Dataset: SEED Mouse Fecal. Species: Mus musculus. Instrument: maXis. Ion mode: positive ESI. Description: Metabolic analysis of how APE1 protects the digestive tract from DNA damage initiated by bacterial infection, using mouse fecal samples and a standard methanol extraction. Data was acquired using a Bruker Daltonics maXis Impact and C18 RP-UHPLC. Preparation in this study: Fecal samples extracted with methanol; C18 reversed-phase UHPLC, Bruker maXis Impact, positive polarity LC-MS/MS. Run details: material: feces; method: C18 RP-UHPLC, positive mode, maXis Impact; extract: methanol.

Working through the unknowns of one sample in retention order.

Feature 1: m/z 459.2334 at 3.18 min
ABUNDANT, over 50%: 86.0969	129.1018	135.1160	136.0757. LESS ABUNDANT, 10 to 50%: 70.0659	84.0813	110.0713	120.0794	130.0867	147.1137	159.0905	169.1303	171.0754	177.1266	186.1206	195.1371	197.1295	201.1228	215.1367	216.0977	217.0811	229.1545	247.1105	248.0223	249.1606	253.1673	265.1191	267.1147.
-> By mass alone: 135.1160 C10H15+, 86.0969 C5H12N+, 70.0659 C4H8N+. Formula candidates: C21H35N2O9+ (91% of fragment height).

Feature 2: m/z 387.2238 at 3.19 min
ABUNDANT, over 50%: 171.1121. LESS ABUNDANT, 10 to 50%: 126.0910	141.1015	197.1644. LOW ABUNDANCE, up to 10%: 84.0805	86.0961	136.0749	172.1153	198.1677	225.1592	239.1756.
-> Main product ions: 197.1644 C11H21N2O+, 171.1121 C8H15N2O2+, 126.0910 C7H12NO+. Likely formula C17H30N4O6 ([M+H]+, ion C17H31N4O6+). Confidence 0.77.

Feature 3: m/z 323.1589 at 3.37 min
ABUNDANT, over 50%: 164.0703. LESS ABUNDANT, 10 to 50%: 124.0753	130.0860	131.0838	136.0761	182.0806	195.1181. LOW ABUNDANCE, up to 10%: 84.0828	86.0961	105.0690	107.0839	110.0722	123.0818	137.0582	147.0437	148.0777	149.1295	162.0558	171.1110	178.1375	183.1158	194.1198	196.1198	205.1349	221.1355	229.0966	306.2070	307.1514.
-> Fragments: 164.0703 C9H10NO2+, 136.0761 C8H10NO+. Likely formula C16H22N2O5 ([M+H]+, ion C16H23N2O5+). Confidence 0.78.

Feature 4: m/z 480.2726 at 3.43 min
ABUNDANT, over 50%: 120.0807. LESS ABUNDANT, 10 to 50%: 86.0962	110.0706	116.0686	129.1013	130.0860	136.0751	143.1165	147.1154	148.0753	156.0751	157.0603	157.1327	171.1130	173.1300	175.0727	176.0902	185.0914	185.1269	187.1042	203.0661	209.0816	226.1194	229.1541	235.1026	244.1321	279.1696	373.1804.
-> By mass alone: 120.0807 C8H10N+, 86.0962 C5H12N+.

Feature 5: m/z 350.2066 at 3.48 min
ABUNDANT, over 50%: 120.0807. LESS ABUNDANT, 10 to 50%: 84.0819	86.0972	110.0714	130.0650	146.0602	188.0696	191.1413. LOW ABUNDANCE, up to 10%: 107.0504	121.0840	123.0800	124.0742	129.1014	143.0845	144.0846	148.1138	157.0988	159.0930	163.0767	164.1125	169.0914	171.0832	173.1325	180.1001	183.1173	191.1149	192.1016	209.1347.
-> Likely formula C18H27N3O4 ([M+H]+, ion C18H28N3O4+). A better scan would help confirm this. Confidence 0.74.
Ranked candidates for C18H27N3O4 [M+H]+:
  0.17 Leu-Ala-Phe, CC(C)CC(N)C(=O)NC(C)C(=O)NC(Cc1ccccc1)C(=O)O
  0.14 Ala-Leu-Phe, CC(C)CC(NC(=O)C(C)N)C(=O)NC(Cc1ccccc1)C(=O)O
  0.06 Ile-Ala-Phe, CCC(C)C(N)C(=O)NC(C)C(=O)NC(Cc1ccccc1)C(=O)O
  0.04 Ala-Ile-Phe, CCC(C)C(NC(=O)C(C)N)C(=O)NC(Cc1ccccc1)C(=O)O
  0.03 Leu-Phe-Ala, CC(C)CC(N)C(=O)NC(Cc1ccccc1)C(=O)NC(C)C(=O)O
  0.56 something else

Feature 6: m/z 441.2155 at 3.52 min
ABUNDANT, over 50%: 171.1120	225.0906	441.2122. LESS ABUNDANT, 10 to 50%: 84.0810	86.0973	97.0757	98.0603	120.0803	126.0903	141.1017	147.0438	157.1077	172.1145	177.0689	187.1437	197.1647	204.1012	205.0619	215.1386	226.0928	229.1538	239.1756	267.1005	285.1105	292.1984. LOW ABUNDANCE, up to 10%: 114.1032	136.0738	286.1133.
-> By mass alone: 120.0803 C8H10N+, 98.0603 C5H8NO+, 86.0973 C5H12N+.

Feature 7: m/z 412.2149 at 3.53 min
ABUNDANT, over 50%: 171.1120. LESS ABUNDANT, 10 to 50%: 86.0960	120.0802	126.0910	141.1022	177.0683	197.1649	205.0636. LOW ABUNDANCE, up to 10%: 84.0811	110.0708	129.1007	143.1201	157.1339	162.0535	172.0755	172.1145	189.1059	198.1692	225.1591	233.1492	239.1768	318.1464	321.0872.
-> By mass alone: 120.0802 C8H10N+, 86.0960 C5H12N+, 84.0811 C5H10N+.

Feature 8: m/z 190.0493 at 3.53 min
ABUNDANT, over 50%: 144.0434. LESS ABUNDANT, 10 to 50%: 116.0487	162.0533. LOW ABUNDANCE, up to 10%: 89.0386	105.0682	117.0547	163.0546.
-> Losses from the precursor: CO to 162.0533, CH2O2 to 144.0434, C2H2O3 to 116.0487. Main product ions: 162.0533 C9H8NO2+, 144.0434 C9H6NO+, 116.0487 C8H6N+. Tentatively Kynurenic acid, O=C(O)c1cc(=O)c2ccccc2[nH]1 or a related isomer (C10H7NO3, [M+H]+). Likely class: Quinolines and derivatives. Confidence 0.51.
Ranked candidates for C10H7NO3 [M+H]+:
  0.38 Kynurenic acid, O=C(O)c1cc(=O)c2ccccc2[nH]1
  0.05 8-hydroxy-2-quinolinecarboxylic acid, O=C(O)c1ccc2cccc(O)c2n1
  0.57 something else

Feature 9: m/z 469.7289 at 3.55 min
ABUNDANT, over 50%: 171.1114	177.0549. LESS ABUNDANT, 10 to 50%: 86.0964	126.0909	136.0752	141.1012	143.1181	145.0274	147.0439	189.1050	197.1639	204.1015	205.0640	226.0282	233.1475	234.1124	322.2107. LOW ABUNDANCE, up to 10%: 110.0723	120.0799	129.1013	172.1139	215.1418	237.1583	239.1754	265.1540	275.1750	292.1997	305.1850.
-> By mass alone: 143.1181 C7H15N2O+, 86.0964 C5H12N+.

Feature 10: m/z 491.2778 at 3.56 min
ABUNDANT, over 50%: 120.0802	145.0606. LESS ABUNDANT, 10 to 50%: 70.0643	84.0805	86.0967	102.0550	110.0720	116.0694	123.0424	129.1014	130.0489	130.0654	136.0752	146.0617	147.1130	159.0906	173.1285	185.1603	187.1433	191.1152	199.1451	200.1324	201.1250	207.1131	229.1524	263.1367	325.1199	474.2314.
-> By mass alone: 120.0802 C8H10N+, 116.0694 C5H10NO2+, 86.0967 C5H12N+.

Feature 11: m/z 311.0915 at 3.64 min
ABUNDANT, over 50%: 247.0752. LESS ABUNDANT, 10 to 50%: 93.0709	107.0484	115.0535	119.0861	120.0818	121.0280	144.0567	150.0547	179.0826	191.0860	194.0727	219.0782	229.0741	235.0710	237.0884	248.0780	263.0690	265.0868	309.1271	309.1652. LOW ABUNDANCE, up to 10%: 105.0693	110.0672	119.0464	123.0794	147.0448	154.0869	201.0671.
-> Losses from the precursor: CH2O2 to 265.0868, CH2O2 + H2O to 247.0752. By mass alone: 119.0861 C9H11+, 115.0535 C9H7+, 93.0709 C7H9+.

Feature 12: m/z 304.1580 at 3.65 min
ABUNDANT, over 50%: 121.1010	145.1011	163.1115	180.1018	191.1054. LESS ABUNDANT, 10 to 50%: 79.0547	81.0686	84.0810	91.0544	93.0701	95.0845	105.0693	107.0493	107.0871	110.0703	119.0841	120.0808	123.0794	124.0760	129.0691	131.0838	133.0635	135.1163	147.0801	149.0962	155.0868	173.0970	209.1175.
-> Formula candidates: C14H26NO4S+ (91% of fragment height). If right, neutral C14H25NO4S, [M+H]+. Under C14H26NO4S+: peaks explained: 191.1054 C12H15O2+, 163.1115 C11H15O+, 145.1011 C11H13+.

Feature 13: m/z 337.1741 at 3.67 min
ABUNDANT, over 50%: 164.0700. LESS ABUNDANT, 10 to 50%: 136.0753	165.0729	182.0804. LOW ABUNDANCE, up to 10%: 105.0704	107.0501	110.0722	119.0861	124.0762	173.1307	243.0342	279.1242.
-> Fragments: 182.0804 C9H12NO3+, 164.0700 C9H10NO2+, 136.0753 C8H10NO+, 124.0762 C7H10NO+. Ion formula probably C17H25N2O5+. Confidence 0.54.

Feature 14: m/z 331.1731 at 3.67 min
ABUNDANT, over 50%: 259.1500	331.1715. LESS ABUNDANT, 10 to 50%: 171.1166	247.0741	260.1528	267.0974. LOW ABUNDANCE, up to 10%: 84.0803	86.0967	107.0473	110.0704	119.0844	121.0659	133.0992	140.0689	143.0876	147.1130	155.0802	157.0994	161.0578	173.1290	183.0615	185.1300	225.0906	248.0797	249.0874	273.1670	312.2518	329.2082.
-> By mass alone: 171.1166 C13H15+, 86.0967 C5H12N+, 84.0803 C5H10N+.

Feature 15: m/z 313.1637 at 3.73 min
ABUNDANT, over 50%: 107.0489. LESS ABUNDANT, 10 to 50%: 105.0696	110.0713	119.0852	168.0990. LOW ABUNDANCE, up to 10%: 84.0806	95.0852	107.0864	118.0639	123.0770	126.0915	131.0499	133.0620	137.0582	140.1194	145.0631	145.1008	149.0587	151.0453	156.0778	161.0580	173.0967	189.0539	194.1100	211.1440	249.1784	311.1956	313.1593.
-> By mass alone: 119.0852 C9H11+, 105.0696 C8H9+, 95.0852 C7H11+.

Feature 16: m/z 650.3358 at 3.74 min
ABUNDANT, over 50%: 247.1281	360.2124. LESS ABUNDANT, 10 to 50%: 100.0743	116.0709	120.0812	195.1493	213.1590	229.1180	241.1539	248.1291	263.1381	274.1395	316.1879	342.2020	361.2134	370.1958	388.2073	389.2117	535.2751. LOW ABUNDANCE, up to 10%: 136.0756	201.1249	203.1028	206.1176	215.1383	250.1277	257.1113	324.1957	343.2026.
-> Main product ions: 388.2073 C17H30N3O7+, 360.2124 C16H30N3O6+, 263.1381 C14H19N2O3+, 247.1281 C10H19N2O5+. Likely formula C31H47N5O10 ([M+H]+, ion C31H48N5O10+). Likely class: Carboxylic acids and derivatives. Confidence 0.80.

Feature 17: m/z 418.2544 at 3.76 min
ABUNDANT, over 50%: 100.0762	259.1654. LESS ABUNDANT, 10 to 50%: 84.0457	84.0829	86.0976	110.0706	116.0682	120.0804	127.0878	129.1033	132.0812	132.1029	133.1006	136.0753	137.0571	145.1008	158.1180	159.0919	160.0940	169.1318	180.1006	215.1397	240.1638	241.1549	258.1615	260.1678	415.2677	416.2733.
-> Ion formula probably C22H33N4O4+. The selected precursor is its M+1 isotope peak. Confidence 0.62.

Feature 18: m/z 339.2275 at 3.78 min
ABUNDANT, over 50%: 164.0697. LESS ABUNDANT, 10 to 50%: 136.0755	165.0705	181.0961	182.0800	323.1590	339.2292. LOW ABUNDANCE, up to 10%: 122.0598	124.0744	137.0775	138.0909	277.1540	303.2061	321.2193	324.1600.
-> Main product ions: 277.1540 C15H21N2O3+, 182.0800 C9H12NO3+, 181.0961 C9H13N2O2+, 164.0697 C9H10NO2+, 136.0755 C8H10NO+, 124.0744 C7H10NO+. Ion formula probably C18H31N2O4+. Confidence 0.89.

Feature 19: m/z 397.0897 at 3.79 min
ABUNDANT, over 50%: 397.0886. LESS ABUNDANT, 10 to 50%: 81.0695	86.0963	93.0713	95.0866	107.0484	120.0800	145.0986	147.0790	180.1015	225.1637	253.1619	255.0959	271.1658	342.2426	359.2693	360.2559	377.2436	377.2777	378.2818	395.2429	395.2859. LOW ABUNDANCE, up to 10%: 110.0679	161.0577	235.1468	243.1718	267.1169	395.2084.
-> By mass alone: 120.0800 C8H10N+, 86.0963 C5H12N+, 81.0695 C6H9+.
